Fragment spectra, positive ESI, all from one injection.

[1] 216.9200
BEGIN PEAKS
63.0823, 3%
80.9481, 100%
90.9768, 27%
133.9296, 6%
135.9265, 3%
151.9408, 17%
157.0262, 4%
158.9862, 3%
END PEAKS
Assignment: Likely inorganic or metal-containing ion. (p = 0.80). Elutes at 8.3 min.

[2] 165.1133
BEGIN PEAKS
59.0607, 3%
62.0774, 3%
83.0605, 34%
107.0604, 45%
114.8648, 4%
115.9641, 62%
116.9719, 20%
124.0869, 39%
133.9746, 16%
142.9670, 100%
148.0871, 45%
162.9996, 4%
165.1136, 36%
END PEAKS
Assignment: Ion formula probably C8H13N4+. Elutes at 8.3 min.

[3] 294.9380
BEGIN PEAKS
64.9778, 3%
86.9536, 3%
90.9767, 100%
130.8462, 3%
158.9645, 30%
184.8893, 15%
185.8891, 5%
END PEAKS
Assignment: Likely inorganic or metal-containing ion. (p = 0.80). Elutes at 8.4 min.

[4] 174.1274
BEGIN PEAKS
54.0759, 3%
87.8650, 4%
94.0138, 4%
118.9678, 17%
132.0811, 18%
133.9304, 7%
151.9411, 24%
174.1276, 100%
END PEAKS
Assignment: C12H16N+; most likely C12H15N as [M+H]+. No structure assigned. Elutes at 8.5 min.

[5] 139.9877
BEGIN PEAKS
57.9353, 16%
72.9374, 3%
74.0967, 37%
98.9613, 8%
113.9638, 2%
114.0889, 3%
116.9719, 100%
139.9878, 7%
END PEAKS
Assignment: Likely inorganic or metal-containing ion. This scan alone may not settle the call. (p = 0.78). Elutes at 8.5 min.

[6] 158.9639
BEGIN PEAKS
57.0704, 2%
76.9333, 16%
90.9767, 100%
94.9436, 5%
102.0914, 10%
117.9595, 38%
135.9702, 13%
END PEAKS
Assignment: Likely inorganic or metal-containing ion. (p = 0.80). Elutes at 8.6 min.

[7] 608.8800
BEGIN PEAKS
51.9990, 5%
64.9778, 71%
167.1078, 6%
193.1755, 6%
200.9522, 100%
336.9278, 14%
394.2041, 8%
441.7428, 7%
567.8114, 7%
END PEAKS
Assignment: Likely inorganic or metal-containing ion. (p = 0.80). Elutes at 8.6 min.

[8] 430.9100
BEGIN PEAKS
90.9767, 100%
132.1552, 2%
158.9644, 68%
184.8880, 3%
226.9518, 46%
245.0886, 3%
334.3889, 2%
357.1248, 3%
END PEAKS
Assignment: Likely inorganic or metal-containing ion. (p = 0.80). Elutes at 8.6 min.

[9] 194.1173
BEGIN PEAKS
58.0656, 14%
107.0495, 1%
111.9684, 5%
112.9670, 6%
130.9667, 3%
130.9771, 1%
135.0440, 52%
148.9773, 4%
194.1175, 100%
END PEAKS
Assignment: Composition C11H16NO2+; not identified further. This scan alone may not settle the call. (p = 0.97). Elutes at 8.6 min.
Fragment ions: 58.0656 = C3H8N+; 135.0440 = C8H7O2+ (C3H9N lost); 194.1175 = precursor
Possible structures for C11H16NO2 [M]+ (probability): 0.47 (4-carboxyphenyl)methyl-trimethylazanium, C[N+](C)(C)Cc1ccc(C(=O)O)cc1; 0.53 something else

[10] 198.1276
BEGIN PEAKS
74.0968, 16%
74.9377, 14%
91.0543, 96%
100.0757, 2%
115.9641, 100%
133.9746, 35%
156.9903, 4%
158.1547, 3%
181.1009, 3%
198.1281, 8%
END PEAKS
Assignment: Composition C14H16N+; not identified further. Much of the strong signal is not assigned to this ion. Elutes at 8.7 min.

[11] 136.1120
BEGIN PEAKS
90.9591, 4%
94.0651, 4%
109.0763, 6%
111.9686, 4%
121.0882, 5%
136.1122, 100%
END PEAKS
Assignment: Composition C9H14N+; not identified further. Elutes at 8.7 min.

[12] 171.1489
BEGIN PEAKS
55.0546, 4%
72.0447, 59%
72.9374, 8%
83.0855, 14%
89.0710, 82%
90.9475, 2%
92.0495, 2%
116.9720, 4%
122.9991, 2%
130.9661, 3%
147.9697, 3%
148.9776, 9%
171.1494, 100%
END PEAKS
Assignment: [M+H]+ of C9H18N2O; best candidate, uncertain: 3-Cyclohexyl-1,1-dimethylurea, CN(C)C(=O)NC1CCCCC1. (p = 0.59). Elutes at 8.7 min.
Fragment ions: 55.0546 = C4H7+; 72.0447 = C3H6NO+ (C6H13N lost); 83.0855 = C6H11+ (C3H8N2O lost); 89.0710 = C3H9N2O+ (C6H10 lost); 171.1494 = precursor
Possible structures for C9H18N2O [M+H]+ (probability): 0.59 3-Cyclohexyl-1,1-dimethylurea, CN(C)C(=O)NC1CCCCC1; 0.41 something else

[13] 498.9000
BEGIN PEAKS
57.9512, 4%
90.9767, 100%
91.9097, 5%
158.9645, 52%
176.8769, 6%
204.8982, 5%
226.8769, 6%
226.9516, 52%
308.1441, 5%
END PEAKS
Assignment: Probably not a sample metabolite as such: salt cluster ion, C7H3O10F6Na6+. (p = 0.96). Elutes at 8.7 min.

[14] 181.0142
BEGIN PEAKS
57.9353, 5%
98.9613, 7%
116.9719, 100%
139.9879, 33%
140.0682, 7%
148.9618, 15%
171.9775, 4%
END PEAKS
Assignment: Likely inorganic or metal-containing ion. (p = 0.80). Elutes at 8.8 min.

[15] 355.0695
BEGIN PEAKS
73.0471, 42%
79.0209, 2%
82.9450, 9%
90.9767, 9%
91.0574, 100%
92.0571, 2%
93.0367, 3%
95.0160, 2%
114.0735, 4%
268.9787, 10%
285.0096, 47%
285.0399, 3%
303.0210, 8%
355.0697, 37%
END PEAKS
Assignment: Likely siloxane background ion. (p = 0.95). Elutes at 8.8 min.

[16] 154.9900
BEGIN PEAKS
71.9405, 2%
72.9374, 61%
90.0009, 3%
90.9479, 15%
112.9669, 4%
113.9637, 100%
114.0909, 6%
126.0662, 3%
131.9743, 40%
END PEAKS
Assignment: Likely inorganic or metal-containing ion. (p = 0.80). Elutes at 8.8 min.

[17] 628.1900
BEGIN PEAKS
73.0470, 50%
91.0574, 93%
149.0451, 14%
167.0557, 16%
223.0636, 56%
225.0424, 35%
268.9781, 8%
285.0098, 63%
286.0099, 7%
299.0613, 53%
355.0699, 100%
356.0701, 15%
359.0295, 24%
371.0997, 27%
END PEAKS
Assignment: Likely siloxane background ion. (p = 0.95). Elutes at 8.9 min.

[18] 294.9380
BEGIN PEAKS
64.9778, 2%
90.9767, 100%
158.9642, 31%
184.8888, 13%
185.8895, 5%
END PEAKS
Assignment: Likely inorganic or metal-containing ion. (p = 0.80). Elutes at 8.9 min.

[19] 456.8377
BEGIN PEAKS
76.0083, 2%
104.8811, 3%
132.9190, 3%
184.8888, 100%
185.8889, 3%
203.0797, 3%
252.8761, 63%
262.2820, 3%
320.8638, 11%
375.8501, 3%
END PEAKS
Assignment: Likely inorganic or metal-containing ion. (p = 0.80). Elutes at 8.9 min.

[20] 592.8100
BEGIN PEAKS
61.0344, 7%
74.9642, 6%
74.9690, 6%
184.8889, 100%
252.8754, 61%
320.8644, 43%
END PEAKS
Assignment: Likely inorganic or metal-containing ion. (p = 0.80). Elutes at 8.9 min.

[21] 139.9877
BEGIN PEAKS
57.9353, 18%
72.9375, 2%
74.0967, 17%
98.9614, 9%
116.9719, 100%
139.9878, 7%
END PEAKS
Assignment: Likely inorganic or metal-containing ion. This scan alone may not settle the call. (p = 0.78). Elutes at 9.1 min.

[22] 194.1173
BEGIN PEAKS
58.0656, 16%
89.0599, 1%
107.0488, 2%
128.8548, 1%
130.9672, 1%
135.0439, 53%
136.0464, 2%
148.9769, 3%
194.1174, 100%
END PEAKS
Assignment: Tentatively (4-carboxyphenyl)methyl-trimethylazanium, C[N+](C)(C)Cc1ccc(C(=O)O)cc1 or a related isomer (C11H16NO2, [M]+). (p = 0.52). Elutes at 9.2 min.
Fragment ions: 58.0656 = C3H8N+; 135.0439 = C8H7O2+ (C3H9N lost); 194.1174 = precursor
Possible structures for C11H16NO2 [M]+ (probability): 0.35 (4-carboxyphenyl)methyl-trimethylazanium, C[N+](C)(C)Cc1ccc(C(=O)O)cc1; 0.06 (3-carboxyphenyl)methyl-trimethylazanium, C[N+](C)(C)Cc1cccc(C(=O)O)c1; 0.59 something else

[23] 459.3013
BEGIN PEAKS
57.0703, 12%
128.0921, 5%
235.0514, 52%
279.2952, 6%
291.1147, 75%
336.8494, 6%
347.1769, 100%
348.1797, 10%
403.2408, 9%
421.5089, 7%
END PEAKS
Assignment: C28H44O3P+; most likely C28H43O3P as [M+H]+. No structure assigned. (p = 0.90). Elutes at 9.2 min.
Fragment ions: 57.0703 = C4H9+; 235.0514 = C12H12O3P+; 291.1147 = C16H20O3P+; 347.1769 = C20H28O3P+; 403.2408 = C24H36O3P+ (C4H8 lost)
Possible structures for C28H43O3P [M+H]+ (probability): 0.49 bis(2,4-ditert-butylphenyl) hydrogen phosphite, CC(C)(C)c1ccc(OP(O)Oc2ccc(C(C)(C)C)cc2C(C)(C)C)c(C(C)(C)C)c1; 0.03 bis(3,5-ditert-butylphenyl) hydrogen phosphite, CC(C)(C)c1cc(OP(O)Oc2cc(C(C)(C)C)cc(C(C)(C)C)c2)cc(C(C)(C)C)c1; 0.03 bis(3,4-ditert-butylphenyl) hydrogen phosphite, CC(C)(C)c1ccc(OP(O)Oc2ccc(C(C)(C)C)c(C(C)(C)C)c2)cc1C(C)(C)C; 0.45 something else

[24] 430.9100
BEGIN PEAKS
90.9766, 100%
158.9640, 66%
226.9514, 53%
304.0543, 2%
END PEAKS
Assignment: Likely inorganic or metal-containing ion. (p = 0.80). Elutes at 9.2 min.

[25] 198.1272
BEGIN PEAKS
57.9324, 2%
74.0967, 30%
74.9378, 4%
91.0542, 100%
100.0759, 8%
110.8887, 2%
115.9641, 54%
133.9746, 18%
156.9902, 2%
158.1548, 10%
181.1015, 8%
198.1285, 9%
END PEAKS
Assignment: Composition C14H16N+; not identified further. Elutes at 9.2 min.

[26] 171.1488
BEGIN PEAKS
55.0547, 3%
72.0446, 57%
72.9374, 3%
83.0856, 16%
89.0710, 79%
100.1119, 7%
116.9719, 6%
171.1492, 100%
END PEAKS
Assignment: C9H19N2O+; most likely C9H18N2O as [M+H]+. No structure assigned. (p = 0.89). Elutes at 9.2 min.
Fragment ions: 72.0446 = C3H6NO+ (C6H13N lost); 83.0856 = C6H11+ (C3H8N2O lost); 89.0710 = C3H9N2O+ (C6H10 lost); 100.1119 = C6H14N+ (C3H5NO lost); 171.1492 = precursor
Possible structures for C9H18N2O [M+H]+ (probability): 0.28 3-Cyclohexyl-1,1-dimethylurea, CN(C)C(=O)NC1CCCCC1; 0.72 something else

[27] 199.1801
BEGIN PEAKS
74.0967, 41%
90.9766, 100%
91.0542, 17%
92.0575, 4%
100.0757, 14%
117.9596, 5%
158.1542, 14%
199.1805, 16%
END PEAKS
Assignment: Ion formula probably C11H23N2O+. Elutes at 9.3 min.

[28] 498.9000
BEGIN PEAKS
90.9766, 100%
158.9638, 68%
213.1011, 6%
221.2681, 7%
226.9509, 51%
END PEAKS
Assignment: Probably not a sample metabolite as such: salt cluster ion, C7H3O10F6Na6+. (p = 0.96). Elutes at 9.3 min.

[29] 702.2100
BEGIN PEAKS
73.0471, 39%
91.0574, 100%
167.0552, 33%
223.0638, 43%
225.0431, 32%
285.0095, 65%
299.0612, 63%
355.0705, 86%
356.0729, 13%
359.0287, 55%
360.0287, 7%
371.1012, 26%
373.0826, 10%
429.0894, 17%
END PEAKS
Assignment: Likely siloxane background ion. (p = 0.95). Elutes at 9.3 min.

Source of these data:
Species: Rattus norvegicus
Mass spectrometer: Q Exactive
Preparation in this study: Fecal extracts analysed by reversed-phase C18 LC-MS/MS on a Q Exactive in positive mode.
Sample: material: feces; treatment: control diet
Data set: ONR Primary - Rat - fecal
Tags: ONR, Stool, metabolomics, sleep, GNPS
